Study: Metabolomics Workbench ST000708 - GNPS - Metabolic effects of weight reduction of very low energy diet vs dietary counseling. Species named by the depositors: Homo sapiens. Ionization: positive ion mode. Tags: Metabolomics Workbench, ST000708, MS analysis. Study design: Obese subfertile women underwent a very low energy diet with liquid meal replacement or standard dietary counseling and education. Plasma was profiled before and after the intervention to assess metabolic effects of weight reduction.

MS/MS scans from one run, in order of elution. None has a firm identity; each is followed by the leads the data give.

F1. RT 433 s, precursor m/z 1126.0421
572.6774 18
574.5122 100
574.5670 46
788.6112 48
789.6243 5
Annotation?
Best ion formula, uncertain: C70H138N2NaO6+. This ion alone may not settle the call.

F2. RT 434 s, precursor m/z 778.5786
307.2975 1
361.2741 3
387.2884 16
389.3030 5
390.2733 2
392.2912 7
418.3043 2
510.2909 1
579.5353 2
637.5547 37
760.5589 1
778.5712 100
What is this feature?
Tentatively the lipid PE O-40:6 (C45H80NO7P, [M+H]+). Estimated probability 0.54.

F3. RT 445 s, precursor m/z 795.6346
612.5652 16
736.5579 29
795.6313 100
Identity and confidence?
Mass differences fit C3H9N to 736.5579. C44H89N2NaO6P+; most likely C44H89N2O6P as [M+Na]+. No structure assigned. Estimated probability 0.95.

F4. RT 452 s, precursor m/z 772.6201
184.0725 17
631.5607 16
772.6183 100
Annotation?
C44H87NO7P+; most likely C44H86NO7P as [M+H]+. No structure assigned. Estimated probability 0.96.

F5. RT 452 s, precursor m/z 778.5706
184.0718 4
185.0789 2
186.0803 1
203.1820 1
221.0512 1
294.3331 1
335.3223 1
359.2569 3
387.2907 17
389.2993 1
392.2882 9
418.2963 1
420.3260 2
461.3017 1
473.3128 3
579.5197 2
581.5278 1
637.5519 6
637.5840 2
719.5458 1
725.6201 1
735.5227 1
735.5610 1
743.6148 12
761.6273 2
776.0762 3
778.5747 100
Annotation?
Mass differences fit C2H8NO4P to 637.5519. Assigned ions: 461.3017 C24H46O6P+, 387.2907 C25H39O3+, 359.2569 C23H35O3+, 184.0718 C5H15NO4P+. Composition C45H81NO7P+; not identified further.

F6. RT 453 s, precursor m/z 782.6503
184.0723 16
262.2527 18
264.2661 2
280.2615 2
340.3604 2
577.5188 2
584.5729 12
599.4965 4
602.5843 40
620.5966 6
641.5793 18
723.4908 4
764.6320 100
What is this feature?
Mass differences fit C6H12O6 to 602.5843. Composition C46H88NO8+; not identified further.

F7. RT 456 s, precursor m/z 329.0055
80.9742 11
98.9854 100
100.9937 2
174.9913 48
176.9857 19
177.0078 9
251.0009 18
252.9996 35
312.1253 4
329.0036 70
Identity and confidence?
Tentative formulas, best first: C9H12N2NaO6P2+ (score 0.09, explains 89%).

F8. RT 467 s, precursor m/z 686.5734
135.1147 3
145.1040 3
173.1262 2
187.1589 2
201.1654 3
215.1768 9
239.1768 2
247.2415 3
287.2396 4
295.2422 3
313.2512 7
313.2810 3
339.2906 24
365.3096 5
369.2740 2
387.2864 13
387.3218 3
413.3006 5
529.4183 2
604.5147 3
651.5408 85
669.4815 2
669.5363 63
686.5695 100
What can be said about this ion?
Best ion formula, uncertain: C43H76NO5+. This scan alone may not settle the call.

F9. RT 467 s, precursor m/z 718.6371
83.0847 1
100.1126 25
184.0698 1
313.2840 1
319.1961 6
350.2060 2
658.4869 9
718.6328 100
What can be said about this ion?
Fragments with one fitting formula: 100.1126 C6H14N+, 83.0847 C6H11+.

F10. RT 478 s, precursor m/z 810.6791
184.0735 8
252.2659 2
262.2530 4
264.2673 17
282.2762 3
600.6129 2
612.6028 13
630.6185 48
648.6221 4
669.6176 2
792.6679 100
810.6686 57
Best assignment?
Mass differences fit H2O to 792.6679, C6H12O6 to 630.6185. Tentatively the lipid HexCer 42:2;O2 (C48H91NO8, [M+H]+). Estimated probability 0.55.

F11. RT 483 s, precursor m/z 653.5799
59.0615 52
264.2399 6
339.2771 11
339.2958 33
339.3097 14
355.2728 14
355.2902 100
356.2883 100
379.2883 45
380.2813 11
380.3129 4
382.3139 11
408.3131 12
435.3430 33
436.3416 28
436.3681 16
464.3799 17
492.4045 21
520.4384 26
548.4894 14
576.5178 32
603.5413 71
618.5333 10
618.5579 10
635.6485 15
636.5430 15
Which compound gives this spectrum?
Best ion formula, uncertain: C39H77N2O5+. This ion alone may not settle the call.

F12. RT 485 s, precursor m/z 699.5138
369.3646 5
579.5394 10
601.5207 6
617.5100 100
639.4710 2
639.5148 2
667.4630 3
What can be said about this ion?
Reads as inorganic or metal-containing ion. Estimated probability 0.80.

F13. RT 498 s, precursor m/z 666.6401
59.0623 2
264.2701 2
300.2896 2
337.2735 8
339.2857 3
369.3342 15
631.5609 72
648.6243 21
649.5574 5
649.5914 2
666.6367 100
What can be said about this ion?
Composition C42H84NO4+; not identified further. This scan alone may not settle the call.

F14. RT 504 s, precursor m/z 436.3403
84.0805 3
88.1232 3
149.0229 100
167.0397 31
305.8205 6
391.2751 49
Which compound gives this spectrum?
Best ion formula, uncertain: C26H46NO4+. This scan alone may not settle the call. Estimated probability 0.73.

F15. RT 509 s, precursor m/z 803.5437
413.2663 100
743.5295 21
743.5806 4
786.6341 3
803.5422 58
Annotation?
Best ion formula, uncertain: C48H76NaO8+. Estimated probability 0.65.

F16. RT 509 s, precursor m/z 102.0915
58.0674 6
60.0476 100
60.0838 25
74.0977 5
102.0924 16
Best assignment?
Best ion formula, uncertain: C5H12NO+. Much of the strong signal is not assigned to this ion.
